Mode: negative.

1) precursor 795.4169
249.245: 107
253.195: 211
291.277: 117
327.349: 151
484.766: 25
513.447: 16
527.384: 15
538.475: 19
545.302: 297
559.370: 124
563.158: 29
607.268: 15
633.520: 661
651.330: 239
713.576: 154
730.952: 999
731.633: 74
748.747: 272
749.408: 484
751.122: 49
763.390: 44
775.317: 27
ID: Tentative composition C41H63O15-. Much of the strong signal is not assigned to this ion. The spectrum may be mixed. RT 85.5 min. Collision energy 35.

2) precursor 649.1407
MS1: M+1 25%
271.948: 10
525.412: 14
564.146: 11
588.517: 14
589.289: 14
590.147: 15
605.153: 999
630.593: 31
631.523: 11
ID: Tentative composition C29H29O17-. Estimated probability 0.59. RT 77.4 min. Collision energy 35.
Assigned peaks: 605.153 C28H29O15- (loss of CO2)
Candidates for C29H30O17 [M-H]-, with the chance of each: 0.14 Malonylapiin, O=C(O)CC(=O)OCC1OC(Oc2cc(O)c3c(=O)cc(-c4ccc(O)cc4)oc3c2)C(OC2OCC(O)(CO)C2O)C(O)C1O; 0.86 something else

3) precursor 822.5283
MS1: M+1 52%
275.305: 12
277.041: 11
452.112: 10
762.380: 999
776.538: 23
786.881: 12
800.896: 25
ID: Tentative composition C45H77NO10P-. Much of the strong signal is not assigned to this ion. RT 78.6 min. Collision energy 35.

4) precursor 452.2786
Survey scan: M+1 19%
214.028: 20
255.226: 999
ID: Tentative composition C21H43NO7P-. A better scan would help confirm this. RT 81.7 min. Collision energy 35.

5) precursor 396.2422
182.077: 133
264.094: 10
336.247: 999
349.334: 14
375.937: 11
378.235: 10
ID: Unknown. RT 68.6 min. Collision energy 35.

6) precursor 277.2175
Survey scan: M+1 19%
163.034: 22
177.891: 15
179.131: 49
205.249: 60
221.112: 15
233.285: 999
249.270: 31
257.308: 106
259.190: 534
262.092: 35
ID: Tentative composition C18H29O2-. Much of the strong signal is not assigned to this ion. RT 82.4 min. Collision energy 35.

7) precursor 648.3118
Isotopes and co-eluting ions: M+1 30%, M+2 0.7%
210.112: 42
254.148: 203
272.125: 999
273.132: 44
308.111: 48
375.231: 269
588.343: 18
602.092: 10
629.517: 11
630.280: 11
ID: Formula candidates: C39H45F3NO2S- (93% of fragment height). RT 70.8 min. Collision energy 35.

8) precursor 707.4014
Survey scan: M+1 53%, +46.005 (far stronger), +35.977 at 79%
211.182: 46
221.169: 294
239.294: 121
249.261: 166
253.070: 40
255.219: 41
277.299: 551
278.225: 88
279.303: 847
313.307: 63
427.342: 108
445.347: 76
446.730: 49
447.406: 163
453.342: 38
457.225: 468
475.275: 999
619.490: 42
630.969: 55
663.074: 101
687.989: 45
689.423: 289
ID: Tentative composition C38H59O12-. RT 91.2 min. Collision energy 35.

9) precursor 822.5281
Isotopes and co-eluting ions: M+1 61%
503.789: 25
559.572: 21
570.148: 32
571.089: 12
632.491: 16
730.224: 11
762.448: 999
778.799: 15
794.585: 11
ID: Tentatively the lipid PC 36:6 (C44H76NO8P, [M+HCOO]-). Estimated probability 0.55. RT 73.8 min. Collision energy 35.
Assigned peaks: 762.448 C42H67O10P-•

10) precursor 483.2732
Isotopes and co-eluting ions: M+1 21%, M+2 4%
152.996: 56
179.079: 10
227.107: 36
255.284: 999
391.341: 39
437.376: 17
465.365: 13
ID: Tentative composition C22H44O9P-. Much of the strong signal is not assigned to this ion. RT 86.0 min. Collision energy 35.

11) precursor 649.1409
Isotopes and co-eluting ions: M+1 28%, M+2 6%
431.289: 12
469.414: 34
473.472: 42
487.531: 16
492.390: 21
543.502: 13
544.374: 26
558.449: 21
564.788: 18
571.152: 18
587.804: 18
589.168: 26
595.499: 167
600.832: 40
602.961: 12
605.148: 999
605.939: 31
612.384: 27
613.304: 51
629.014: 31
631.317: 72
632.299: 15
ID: Formula candidates: C22H34O20P- (26% of fragment height). RT 70.2 min. Collision energy 35.

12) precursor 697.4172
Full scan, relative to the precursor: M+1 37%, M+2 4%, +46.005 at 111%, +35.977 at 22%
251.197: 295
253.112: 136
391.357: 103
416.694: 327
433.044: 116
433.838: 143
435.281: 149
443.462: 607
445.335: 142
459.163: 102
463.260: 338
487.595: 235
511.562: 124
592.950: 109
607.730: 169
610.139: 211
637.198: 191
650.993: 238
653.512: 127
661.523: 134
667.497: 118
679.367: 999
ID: Tentative composition C37H61O12-. Much of the strong signal is not assigned to this ion. RT 89.4 min. Collision energy 35.

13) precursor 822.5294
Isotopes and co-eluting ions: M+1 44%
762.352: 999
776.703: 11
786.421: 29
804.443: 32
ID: Tentative composition C45H77NO10P-. Much of the strong signal is not assigned to this ion. RT 80.4 min. Collision energy 35.

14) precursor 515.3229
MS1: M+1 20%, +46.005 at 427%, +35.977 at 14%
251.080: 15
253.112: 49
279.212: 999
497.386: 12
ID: Tentative composition C27H47O9-. A better scan would help confirm this. Estimated probability 0.84. RT 86.3 min. Collision energy 35.
Assigned peaks: 279.212 C21H27-

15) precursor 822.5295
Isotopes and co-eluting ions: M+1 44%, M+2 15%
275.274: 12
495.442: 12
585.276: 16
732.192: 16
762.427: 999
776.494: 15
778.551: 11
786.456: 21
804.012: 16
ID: Tentative composition C45H77NO10P-. Much of the strong signal is not assigned to this ion. RT 81.4 min. Collision energy 35.

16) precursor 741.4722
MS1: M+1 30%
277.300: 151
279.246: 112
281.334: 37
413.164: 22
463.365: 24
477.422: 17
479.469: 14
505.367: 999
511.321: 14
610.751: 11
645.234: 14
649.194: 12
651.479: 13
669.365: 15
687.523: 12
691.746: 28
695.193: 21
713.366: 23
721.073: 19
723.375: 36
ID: Formula candidates: C39H71N2O7P2- (52% of fragment height). RT 80.8 min. Collision energy 35.

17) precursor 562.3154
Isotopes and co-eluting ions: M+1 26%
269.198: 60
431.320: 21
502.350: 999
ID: Tentative composition C27H49NO9P-. A better scan would help confirm this. Much of the strong signal is not assigned to this ion. RT 76.4 min. Collision energy 35.

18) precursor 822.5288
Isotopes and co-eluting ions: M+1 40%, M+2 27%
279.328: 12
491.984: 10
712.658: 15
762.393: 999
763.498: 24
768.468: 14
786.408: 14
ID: Tentative composition C45H77NO10P-. Much of the strong signal is not assigned to this ion. RT 83.9 min. Collision energy 35.

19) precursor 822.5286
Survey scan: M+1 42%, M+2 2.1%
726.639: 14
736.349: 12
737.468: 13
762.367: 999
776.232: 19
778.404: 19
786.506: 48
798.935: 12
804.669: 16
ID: Tentative composition C45H77NO10P-. Much of the strong signal is not assigned to this ion. RT 75.8 min. Collision energy 35.

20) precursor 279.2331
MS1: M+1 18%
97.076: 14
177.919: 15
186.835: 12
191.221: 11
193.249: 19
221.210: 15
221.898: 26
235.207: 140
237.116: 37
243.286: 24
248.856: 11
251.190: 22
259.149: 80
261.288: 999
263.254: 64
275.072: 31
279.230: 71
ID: Tentative composition C18H31O2-. Much of the strong signal is not assigned to this ion. RT 82.0 min. Collision energy 35.

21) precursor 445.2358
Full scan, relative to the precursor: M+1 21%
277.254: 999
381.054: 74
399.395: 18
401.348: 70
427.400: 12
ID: Formula candidates: C22H38O7P- (56% of fragment height). If right, neutral C22H39O7P, [M-H]-. RT 68.6 min. Collision energy 35.

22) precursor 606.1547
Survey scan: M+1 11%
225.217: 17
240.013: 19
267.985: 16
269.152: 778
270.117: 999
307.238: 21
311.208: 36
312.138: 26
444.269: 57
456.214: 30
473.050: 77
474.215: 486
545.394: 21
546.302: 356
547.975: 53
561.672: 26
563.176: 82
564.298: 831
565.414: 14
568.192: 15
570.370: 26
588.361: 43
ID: Tentative composition C28H29O15-. The selected precursor is its M+1 isotope peak. RT 83.7 min. Collision energy 35.

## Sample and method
Listed for the study as a whole: Petroselinum crispum, blank sample
Acquired on: LTQ-FT (Thermo Fisher Scientific)
Sample: organism: Petroselinum crispum; tissue: shoot; treatment: greenhouse grown, 34S labeled; cultivar: Paramount
Study: LC-MS analysis of parsley
